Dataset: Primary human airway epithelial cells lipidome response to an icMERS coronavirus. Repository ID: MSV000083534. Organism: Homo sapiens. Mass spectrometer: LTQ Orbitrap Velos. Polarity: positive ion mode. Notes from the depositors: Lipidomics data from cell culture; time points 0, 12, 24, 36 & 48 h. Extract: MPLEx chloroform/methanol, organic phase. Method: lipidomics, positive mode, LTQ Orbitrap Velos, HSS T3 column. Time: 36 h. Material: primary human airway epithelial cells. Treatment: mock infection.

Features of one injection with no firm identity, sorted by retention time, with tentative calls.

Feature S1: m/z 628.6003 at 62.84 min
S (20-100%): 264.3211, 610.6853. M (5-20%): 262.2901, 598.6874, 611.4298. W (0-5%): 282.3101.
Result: Ion formula C42H78NO2+; adduct and structure open. A better scan would help confirm this. Much of the strong signal is not assigned to this ion.

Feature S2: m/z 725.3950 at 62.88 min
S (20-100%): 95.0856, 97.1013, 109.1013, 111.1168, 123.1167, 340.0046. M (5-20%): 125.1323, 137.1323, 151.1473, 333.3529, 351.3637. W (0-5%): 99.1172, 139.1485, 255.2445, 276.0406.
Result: Small ions: 137.1323 C10H17+, 125.1323 C9H17+, 123.1167 C9H15+, 111.1168 C8H15+, 109.1013 C8H13+, 97.1013 C7H13+, 95.0856 C7H11+. No formula scored well. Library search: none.

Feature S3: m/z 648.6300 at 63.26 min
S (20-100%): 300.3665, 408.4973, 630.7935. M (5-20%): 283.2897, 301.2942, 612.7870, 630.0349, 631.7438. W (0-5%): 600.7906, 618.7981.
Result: Ion formula C42H82NO3+; adduct and structure open. A better scan would help confirm this. Much of the strong signal is not assigned to this ion.

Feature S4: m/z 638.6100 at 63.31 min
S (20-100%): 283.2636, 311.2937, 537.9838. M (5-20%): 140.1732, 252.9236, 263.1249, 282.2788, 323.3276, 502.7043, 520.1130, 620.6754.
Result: Tentative formulas, best first: C40H80NO4+ (score 0.34, explains 40%). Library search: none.

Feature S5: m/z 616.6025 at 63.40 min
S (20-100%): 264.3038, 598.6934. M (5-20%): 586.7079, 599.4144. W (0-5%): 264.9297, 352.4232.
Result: Ion formula C41H78NO2+; adduct and structure open. A better scan would help confirm this. Much of the strong signal is not assigned to this ion.

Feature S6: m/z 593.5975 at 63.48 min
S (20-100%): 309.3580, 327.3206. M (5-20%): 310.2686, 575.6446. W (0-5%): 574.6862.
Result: Ion formula C38H77N2O2+; adduct and structure open. A better scan would help confirm this. Much of the strong signal is not assigned to this ion.

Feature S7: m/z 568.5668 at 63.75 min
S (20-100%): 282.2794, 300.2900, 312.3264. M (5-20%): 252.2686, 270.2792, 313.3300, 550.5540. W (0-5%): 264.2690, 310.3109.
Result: Likely the lipid Cer 36:0;O2 (C36H73NO3, [M+H]+). Confidence 0.79.
Annotated peaks: 252.2686 = C17H34N+; 264.2690 = C18H34N+; 270.2792 = C17H36NO+; 282.2794 = C18H36NO+; 300.2900 = C18H38NO2+; 310.3109 = C20H40NO+; 312.3264 = C20H42NO+; 550.5540 = C36H72NO2+

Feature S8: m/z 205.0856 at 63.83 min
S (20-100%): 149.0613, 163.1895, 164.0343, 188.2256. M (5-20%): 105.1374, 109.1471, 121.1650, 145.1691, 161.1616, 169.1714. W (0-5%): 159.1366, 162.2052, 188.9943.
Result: Best ion formula, uncertain: C12H13O3+. Much of the strong signal is not assigned to this ion.

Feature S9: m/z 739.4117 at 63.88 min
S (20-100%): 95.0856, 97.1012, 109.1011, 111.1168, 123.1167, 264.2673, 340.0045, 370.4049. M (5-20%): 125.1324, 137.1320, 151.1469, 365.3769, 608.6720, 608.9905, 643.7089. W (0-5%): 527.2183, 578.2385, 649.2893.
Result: Small ions: 137.1320 C10H17+, 125.1324 C9H17+, 123.1167 C9H15+, 111.1168 C8H15+, 109.1011 C8H13+, 97.1012 C7H13+, 95.0856 C7H11+. No formula scored well. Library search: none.

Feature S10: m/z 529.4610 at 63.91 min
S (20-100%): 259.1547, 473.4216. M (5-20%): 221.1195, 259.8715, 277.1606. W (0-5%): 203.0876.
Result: Ion formula C35H61O3+; adduct and structure open. A better scan would help confirm this. Much of the strong signal is not assigned to this ion.

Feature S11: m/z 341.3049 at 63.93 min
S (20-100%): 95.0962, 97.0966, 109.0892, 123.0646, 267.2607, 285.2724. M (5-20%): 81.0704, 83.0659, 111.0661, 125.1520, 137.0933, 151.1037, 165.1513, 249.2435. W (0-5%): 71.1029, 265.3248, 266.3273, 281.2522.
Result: Ion formula C21H41O3+; adduct and structure open. A better scan would help confirm this.

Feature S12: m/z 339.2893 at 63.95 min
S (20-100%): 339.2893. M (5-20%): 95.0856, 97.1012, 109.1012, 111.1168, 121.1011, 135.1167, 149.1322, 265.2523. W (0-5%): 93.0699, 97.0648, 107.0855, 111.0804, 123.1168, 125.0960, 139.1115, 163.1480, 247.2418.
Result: Ion C21H39O3+, likely [M+H-H2O]+ of C21H40O4; structure open. Confidence 0.84.
Annotated peaks: 93.0699 = C7H9+; 95.0856 = C7H11+; 97.0648 = C6H9O+; 97.1012 = C7H13+; 107.0855 = C8H11+; 109.1012 = C8H13+; 111.0804 = C7H11O+; 111.1168 = C8H15+; 121.1011 = C9H13+; 123.1168 = C9H15+; 125.0960 = C8H13O+; 135.1167 = C10H15+; 139.1115 = C9H15O+; 149.1322 = C11H17+; 163.1480 = C12H19+; 247.2418 = C18H31+; 265.2523 = C18H33O+; 339.2893 = precursor

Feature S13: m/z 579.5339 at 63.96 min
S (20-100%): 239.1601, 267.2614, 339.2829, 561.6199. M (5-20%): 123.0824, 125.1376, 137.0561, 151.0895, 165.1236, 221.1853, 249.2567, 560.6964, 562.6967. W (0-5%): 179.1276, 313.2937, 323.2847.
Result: Ion formula C37H71O4+; adduct and structure open. A better scan would help confirm this.

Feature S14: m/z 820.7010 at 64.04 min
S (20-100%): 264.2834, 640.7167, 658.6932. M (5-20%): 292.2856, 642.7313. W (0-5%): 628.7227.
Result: Ion formula C50H94NO7+; adduct and structure open. A better scan would help confirm this. Much of the strong signal is not assigned to this ion.

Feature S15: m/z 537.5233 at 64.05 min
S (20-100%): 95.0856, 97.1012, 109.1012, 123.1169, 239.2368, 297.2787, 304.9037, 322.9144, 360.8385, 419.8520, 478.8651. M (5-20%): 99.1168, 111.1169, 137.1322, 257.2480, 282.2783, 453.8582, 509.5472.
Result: Small ions: 137.1322 C10H17+, 123.1169 C9H15+, 111.1169 C8H15+, 109.1012 C8H13+, 99.1168 C7H15+, 97.1012 C7H13+, 95.0856 C7H11+. No formula scored well. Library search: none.

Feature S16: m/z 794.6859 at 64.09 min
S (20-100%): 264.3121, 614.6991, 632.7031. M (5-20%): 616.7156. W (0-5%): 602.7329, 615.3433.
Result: Ion formula C48H92NO7+; adduct and structure open. A better scan would help confirm this.

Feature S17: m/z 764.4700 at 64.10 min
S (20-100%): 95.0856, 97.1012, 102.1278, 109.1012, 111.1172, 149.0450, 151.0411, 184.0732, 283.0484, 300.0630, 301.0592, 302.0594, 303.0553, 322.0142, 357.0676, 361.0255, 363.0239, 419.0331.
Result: Small ions: 111.1172 C8H15+, 109.1012 C8H13+, 102.1278 C6H16N+, 97.1012 C7H13+, 95.0856 C7H11+. No formula scored well. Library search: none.

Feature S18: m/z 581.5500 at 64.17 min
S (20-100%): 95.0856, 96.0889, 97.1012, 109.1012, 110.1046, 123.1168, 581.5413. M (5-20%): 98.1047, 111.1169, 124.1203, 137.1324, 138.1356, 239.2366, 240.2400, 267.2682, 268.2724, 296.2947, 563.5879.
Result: Small ions: 137.1324 C10H17+, 123.1168 C9H15+, 111.1169 C8H15+, 109.1012 C8H13+, 97.1012 C7H13+, 95.0856 C7H11+. Tentative formulas, best first: C37H73O4+ (score 0.47, explains 52%). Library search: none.

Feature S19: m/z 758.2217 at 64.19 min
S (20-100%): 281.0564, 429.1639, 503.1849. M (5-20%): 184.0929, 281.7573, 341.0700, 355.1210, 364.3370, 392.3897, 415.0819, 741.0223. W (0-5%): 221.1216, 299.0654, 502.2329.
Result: Likely siloxane background ion. A better scan would help confirm this. Confidence 0.93.

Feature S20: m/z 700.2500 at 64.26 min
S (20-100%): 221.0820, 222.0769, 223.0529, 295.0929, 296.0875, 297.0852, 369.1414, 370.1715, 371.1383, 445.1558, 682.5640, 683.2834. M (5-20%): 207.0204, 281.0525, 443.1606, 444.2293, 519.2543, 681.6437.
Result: Likely siloxane background ion. A better scan would help confirm this. Confidence 0.93.

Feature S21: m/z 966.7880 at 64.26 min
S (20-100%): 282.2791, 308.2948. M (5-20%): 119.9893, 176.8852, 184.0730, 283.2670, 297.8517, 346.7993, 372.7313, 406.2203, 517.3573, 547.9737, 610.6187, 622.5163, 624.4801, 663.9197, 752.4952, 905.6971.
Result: Best ion formula, uncertain: C57H109NO8P+. Confidence 0.63.
Annotated peaks: 184.0730 = C5H15NO4P+; 282.2791 = C18H36NO+; 308.2948 = C20H38NO+; 622.5163 = C34H73NO6P+

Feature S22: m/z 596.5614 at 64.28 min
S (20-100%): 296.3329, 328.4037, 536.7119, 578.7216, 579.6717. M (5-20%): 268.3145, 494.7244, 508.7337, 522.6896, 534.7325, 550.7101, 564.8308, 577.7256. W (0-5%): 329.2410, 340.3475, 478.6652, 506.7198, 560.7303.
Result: Best ion formula, uncertain: C37H74NO4+.

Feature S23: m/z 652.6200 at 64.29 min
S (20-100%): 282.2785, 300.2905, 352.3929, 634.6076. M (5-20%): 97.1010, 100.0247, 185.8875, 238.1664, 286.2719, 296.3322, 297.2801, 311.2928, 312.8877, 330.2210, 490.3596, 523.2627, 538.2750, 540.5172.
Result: Best ion formula, uncertain: C41H82NO4+. A better scan would help confirm this.

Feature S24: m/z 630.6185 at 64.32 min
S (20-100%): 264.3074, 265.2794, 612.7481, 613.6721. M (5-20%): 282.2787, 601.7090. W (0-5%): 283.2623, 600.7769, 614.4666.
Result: Ion formula C42H80NO2+; adduct and structure open. A better scan would help confirm this. Much of the strong signal is not assigned to this ion.

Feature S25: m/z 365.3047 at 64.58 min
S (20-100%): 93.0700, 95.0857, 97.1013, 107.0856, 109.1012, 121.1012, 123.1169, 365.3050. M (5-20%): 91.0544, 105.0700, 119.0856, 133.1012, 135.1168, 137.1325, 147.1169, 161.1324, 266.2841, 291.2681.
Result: A weak lead: MG 20:2, C23H42O4, [M+H-H2O]+. Confidence 0.50.
Annotated peaks: 91.0544 = C7H7+; 93.0700 = C7H9+; 95.0857 = C7H11+; 97.1013 = C7H13+; 105.0700 = C8H9+; 107.0856 = C8H11+; 109.1012 = C8H13+; 119.0856 = C9H11+; 121.1012 = C9H13+; 123.1169 = C9H15+; 133.1012 = C10H13+; 135.1168 = C10H15+; 137.1325 = C10H17+; 147.1169 = C11H15+; 161.1324 = C12H17+; 291.2681 = C20H35O+; 365.3050 = precursor
